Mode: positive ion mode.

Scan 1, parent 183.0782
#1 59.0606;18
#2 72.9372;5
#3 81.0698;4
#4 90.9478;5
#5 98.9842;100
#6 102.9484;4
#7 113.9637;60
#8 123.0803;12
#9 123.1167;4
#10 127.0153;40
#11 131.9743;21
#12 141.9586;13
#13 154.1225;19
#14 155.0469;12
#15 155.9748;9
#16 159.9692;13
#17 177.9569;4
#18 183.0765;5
Best ion formula, uncertain: C6H16O4P+. This spectrum alone may not be enough to confirm it. Much of the strong signal is not assigned to this ion. RT = 123 s

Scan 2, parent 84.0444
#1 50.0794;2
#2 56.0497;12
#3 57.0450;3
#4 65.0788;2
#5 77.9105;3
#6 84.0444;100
Ion C4H6NO+, likely [M+H]+ of C4H5NO; structure open. RT = 128 s.
Peak formulas, by exact mass: 56.0497 C3H6N+; 84.0444 C4H6NO+ precursor

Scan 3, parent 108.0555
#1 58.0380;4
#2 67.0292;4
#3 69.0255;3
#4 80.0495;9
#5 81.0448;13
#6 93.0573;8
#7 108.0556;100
Ion C5H6N3+, likely [M+H]+ of C5H5N3; structure open. RT = 147 s

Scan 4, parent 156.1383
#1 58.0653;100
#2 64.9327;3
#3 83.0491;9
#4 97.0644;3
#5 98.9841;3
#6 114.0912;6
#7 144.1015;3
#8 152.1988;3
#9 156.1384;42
[M+H]+ of C9H17NO, probably Triacetonamine, CC1(C)CC(=O)CC(C)(C)N1. RT = 142 s.
Chance of each structure for C9H17NO [M+H]+: Triacetonamine, CC1(C)CC(=O)CC(C)(C)N1, p=77%; not listed, p=23%
Peak formulas, by exact mass: 58.0653 C3H8N+; 83.0491 C5H7O+; 114.0912 C6H12NO+; 156.1384 C9H18NO+ precursor

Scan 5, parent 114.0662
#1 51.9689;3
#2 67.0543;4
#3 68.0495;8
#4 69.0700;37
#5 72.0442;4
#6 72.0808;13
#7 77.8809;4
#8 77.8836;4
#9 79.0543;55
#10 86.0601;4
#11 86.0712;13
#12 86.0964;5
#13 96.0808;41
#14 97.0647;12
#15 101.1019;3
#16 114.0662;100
Ion formula C4H8N3O+; adduct and structure open. RT = 141 s

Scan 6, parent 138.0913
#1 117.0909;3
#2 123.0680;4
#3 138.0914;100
Best ion formula, uncertain: C8H12NO+. Possibly formed in the source. RT = 169 s.
Peak formulas, by exact mass: 123.0680 C7H9NO+•; 138.0914 C8H12NO+ precursor

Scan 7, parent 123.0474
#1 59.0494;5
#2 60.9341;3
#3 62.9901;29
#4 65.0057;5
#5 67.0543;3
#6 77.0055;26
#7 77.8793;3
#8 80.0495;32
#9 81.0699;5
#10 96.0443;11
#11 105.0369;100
Neutral losses: H2O to 105.0369, C2H6O to 77.0055. By mass alone: 59.0494 C3H7O+. Formula: undetermined. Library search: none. RT = 125 s

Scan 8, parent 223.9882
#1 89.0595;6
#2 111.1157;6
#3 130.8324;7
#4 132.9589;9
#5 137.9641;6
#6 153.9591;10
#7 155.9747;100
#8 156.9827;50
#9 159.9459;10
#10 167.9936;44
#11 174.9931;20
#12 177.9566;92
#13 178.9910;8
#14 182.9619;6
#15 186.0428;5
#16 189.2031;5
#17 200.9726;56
Likely inorganic or metal-containing ion. RT = 123 s

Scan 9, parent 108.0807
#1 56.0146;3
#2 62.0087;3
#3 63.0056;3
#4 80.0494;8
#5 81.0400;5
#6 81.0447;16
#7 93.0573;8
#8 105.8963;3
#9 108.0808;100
Ion formula C7H10N+; adduct and structure open. A better scan would help confirm this. RT = 129 s

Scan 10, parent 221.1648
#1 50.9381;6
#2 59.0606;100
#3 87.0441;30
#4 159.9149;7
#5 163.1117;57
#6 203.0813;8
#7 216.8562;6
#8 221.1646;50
Ion C13H21N2O+, likely [M+H]+ of C13H20N2O; structure open. RT = 148 s.
Peak formulas, by exact mass: 59.0606 C2H7N2+; 163.1117 C11H15O+; 221.1646 C13H21N2O+ precursor

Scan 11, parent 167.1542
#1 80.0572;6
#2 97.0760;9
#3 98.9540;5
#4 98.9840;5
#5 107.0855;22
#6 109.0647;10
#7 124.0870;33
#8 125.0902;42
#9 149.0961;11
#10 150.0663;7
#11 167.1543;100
By mass alone: 107.0855 C8H11+, 97.0760 C5H9N2+. Formula: undetermined. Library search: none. RT = 125 s

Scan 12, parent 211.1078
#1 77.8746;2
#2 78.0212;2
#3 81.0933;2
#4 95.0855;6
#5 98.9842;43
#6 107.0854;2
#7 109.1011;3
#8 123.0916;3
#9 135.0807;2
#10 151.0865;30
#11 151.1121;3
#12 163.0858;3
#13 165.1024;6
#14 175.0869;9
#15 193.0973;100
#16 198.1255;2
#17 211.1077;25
Ion C10H15N2O3+, likely [M+H]+ of C10H14N2O3; structure open. RT = 124 s.
Peak formulas, by exact mass: 95.0855 C7H11+; 151.0865 C8H11N2O+; 165.1024 C9H13N2O+; 175.0869 C10H11N2O+; 193.0973 C10H13N2O2+; 211.1077 C10H15N2O3+ precursor

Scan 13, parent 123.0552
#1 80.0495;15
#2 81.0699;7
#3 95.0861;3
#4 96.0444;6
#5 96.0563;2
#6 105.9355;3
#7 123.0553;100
[M+H]+ of C6H6N2O; a weak lead is Nicotinamide, NC(=O)c1cccnc1 or something close to it. Class: Pyridines and derivatives. RT = 148 s.
Chance of each structure for C6H6N2O [M+H]+: Nicotinamide, NC(=O)c1cccnc1, p=33%; Isonicotinamide, NC(=O)c1ccncc1, p=18%; not listed, p=49%
Peak formulas, by exact mass: 80.0495 C5H6N+; 96.0444 C5H6NO+; 123.0553 C6H7N2O+ precursor

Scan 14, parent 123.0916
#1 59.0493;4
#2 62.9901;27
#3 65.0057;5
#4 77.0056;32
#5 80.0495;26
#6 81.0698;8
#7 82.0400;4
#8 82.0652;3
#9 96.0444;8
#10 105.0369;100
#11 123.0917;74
Ion C7H11N2+, likely [M+H]+ of C7H10N2; structure open. RT = 126 s

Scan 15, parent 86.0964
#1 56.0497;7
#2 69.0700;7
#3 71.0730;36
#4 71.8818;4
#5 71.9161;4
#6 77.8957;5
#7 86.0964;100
Ion C5H12N+, likely [M+H]+ of C5H11N; structure open. A better scan would help confirm this. RT = 146 s.
Chance of each structure: 3-methylbut-1-en-1-amine, CC(C)C=CN as [M+H]+, p=33%; n,n,n-trimethylethenaminium, C=C[N+](C)(C)C as [M]+, p=10%; 1-(dimethylamino)propan-2-ol, CC(O)CN(C)C as [M+H-H2O]+, p=4%; not listed, p=53%
Peak formulas, by exact mass: 56.0497 C3H6N+; 69.0700 C5H9+; 86.0964 C5H12N+ precursor

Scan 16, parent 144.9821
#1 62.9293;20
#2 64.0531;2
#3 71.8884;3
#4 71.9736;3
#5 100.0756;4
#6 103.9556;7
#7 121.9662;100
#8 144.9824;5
Likely inorganic or metal-containing ion. RT = 152 s

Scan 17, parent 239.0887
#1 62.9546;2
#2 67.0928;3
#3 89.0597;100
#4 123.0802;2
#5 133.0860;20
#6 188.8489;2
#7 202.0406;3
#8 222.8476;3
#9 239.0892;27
Ion C10H16NaO5+, likely [M+Na]+ of C10H16O5; structure open. A better scan would help confirm this. RT = 132 s.
Peak formulas, by exact mass: 89.0597 C4H9O2+; 133.0860 C6H13O3+; 239.0892 C10H16NaO5+ precursor

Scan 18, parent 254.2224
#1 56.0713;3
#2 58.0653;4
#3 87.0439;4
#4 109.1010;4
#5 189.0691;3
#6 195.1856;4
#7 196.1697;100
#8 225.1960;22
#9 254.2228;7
Tentative formulas, best first: C14H28N3O+ 0.80. If C14H28N3O+: peaks explained: 225.1960 C13H25N2O+, 196.1697 C12H22NO+, 195.1856 C12H23N2+, 109.1010 C8H13+, 58.0653 C3H8N+. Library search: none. RT = 168 s

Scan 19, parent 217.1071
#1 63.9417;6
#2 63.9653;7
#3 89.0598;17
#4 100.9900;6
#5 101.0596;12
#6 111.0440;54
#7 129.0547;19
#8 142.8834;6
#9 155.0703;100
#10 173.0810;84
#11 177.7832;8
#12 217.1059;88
[M+H]+ of C10H16O5; a weak lead is Lactone G (AA-DEG), O=C1CCCCC(=O)OCCOCCO1 or something close to it. RT = 133 s.
Chance of each structure for C10H16O5 [M+H]+: Lactone G (AA-DEG), O=C1CCCCC(=O)OCCOCCO1, p=30%; not listed, p=70%
Peak formulas, by exact mass: 89.0598 C4H9O2+; 101.0596 C5H9O2+; 111.0440 C6H7O2+; 129.0547 C6H9O3+; 155.0703 C8H11O3+; 173.0810 C8H13O4+; 217.1059 C10H17O5+ precursor

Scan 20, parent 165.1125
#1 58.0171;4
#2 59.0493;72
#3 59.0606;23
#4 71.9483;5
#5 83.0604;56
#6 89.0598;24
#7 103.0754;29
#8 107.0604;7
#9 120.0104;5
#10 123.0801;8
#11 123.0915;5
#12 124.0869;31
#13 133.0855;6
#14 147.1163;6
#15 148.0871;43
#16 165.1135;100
Ion formula C7H17O4+; adduct and structure open. RT = 165 s

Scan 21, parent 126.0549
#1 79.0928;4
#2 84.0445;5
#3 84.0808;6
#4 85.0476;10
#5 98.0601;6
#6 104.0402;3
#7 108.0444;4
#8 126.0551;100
Ion formula C6H8NO2+; adduct and structure open. RT = 143 s

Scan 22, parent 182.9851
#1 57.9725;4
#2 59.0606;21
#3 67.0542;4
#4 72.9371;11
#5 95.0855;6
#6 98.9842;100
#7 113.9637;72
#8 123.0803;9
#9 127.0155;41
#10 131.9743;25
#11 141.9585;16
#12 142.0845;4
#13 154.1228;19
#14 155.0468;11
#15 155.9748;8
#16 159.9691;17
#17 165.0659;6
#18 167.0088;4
Likely inorganic or metal-containing ion. RT = 165 s

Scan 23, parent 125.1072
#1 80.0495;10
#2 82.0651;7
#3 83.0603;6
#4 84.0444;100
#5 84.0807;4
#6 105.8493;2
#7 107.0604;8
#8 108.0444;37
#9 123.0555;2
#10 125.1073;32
Best ion formula, uncertain: C7H13N2+. RT = 167 s

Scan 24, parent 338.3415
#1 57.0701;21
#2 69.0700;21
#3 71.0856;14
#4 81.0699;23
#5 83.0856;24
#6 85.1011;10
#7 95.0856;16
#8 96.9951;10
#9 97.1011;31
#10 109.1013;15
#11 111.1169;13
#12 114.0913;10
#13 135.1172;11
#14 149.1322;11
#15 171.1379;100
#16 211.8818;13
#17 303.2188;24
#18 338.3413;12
Ion formula C22H44NO+; adduct and structure open. RT = 149 s.
Peak formulas, by exact mass: 57.0701 C4H9+; 69.0700 C5H9+; 71.0856 C5H11+; 81.0699 C6H9+; 83.0856 C6H11+; 85.1011 C6H13+; 95.0856 C7H11+; 97.1011 C7H13+; 109.1013 C8H13+; 111.1169 C8H15+; 114.0913 C6H12NO+; 135.1172 C10H15+; 149.1322 C11H17+; 338.3413 C22H44NO+ precursor

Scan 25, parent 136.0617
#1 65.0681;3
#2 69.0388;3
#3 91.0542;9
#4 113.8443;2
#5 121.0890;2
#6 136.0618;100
Best ion formula, uncertain: C5H6N5+. RT = 146 s

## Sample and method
Organism or sample type: Komagataella phaffii
Instrument: Q Exactive HF
Method: HILIC BEH Amide, positive mode, Q Exactive HF, ddMS2
Title: Komagataella phaffii metabolites BEH Amide 10mM HCOONH4 17min
